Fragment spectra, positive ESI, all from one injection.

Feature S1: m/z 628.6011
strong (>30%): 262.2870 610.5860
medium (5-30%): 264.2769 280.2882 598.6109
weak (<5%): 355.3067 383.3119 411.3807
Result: The ion is C42H78NO2+. This scan alone may not settle the call. It comes off at 1407 s.

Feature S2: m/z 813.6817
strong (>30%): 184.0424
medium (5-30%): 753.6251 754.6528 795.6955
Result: Ion formula probably C47H94N2O6P+. It comes off at 1410 s.

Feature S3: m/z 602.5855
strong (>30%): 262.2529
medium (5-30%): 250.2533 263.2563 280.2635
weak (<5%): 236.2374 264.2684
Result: A weak lead: Cer 40:2;O2, C40H77NO3, [M+H-H2O]+. Confidence 0.66. It comes off at 1410 s.
Peak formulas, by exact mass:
250.2533 C17H32N+
262.2529 C18H32N+
264.2684 C18H34N+
280.2635 C18H34NO+

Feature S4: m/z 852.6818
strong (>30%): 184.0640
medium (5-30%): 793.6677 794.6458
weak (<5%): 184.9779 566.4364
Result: The ion is C50H95NO7P+. Class: Glycerophospholipids. This scan alone may not settle the call. Confidence 0.98. It comes off at 1425 s.

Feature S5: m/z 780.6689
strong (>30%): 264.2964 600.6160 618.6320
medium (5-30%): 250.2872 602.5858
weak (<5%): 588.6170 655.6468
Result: The ion is C47H90NO7+. This scan alone may not settle the call. It comes off at 1430 s.

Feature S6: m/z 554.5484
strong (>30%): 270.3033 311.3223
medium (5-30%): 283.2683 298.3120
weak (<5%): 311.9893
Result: Ion formula probably C35H72NO3+. This scan alone may not settle the call. It comes off at 1433 s.

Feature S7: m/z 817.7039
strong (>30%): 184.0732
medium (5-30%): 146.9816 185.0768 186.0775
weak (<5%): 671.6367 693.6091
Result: Ion formula probably C47H96N2O6P+. The selected precursor is its M+2 isotope peak. Confidence 0.65. It comes off at 1433 s.

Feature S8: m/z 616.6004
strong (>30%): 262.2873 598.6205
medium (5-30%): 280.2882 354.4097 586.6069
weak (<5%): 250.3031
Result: Likely inorganic or metal-containing ion. Confidence 0.80. It comes off at 1439 s.

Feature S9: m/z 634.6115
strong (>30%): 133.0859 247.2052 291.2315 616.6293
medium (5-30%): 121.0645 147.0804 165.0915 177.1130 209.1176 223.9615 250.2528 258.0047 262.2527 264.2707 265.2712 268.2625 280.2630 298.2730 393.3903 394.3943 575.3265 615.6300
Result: The ion is C41H80NO3+. Confidence 0.91. It comes off at 1439 s.
Peak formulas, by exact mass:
121.0645 C8H9O+
147.0804 C10H11O+
165.0915 C10H13O2+
209.1176 C12H17O3+
247.2052 C17H27O+
250.2528 C17H32N+
262.2527 C18H32N+
268.2625 C17H34NO+
280.2630 C18H34NO+
291.2315 C19H31O2+
298.2730 C18H36NO2+

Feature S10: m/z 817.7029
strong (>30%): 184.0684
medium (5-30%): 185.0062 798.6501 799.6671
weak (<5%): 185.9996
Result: Ion formula probably C47H96N2O6P+. The selected precursor is its M+2 isotope peak. It comes off at 1441 s.

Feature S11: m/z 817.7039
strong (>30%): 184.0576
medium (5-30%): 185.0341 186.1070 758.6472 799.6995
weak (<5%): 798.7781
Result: Ion formula probably C47H96N2O6P+. The selected precursor is its M+2 isotope peak. It comes off at 1450 s.

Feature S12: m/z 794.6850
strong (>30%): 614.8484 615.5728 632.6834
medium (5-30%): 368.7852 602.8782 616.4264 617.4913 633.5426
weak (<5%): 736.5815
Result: The ion is C48H92NO7+. This scan alone may not settle the call. Some main peaks are unassigned, so the spectrum may be mixed. It comes off at 1454 s.

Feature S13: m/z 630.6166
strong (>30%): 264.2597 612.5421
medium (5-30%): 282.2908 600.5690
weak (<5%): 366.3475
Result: Ion formula probably C42H80NO2+. This ion alone may not settle the call. Some main peaks are unassigned, so the spectrum may be mixed. It comes off at 1455 s.

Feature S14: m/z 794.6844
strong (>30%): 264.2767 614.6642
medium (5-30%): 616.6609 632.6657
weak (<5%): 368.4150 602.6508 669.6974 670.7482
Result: Ion formula probably C48H92NO7+. It comes off at 1464 s.

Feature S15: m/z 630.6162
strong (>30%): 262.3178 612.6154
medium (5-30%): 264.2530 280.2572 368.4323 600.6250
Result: Ion formula probably C42H80NO2+. This scan alone may not settle the call. Some main peaks are unassigned, so the spectrum may be mixed. It comes off at 1466 s.

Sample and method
Species: Homo sapiens
Study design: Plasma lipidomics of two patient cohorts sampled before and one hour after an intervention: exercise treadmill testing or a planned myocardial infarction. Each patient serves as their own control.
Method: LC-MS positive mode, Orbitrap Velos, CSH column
Extract: modified Folch chloroform/methanol
Material: plasma
Dataset: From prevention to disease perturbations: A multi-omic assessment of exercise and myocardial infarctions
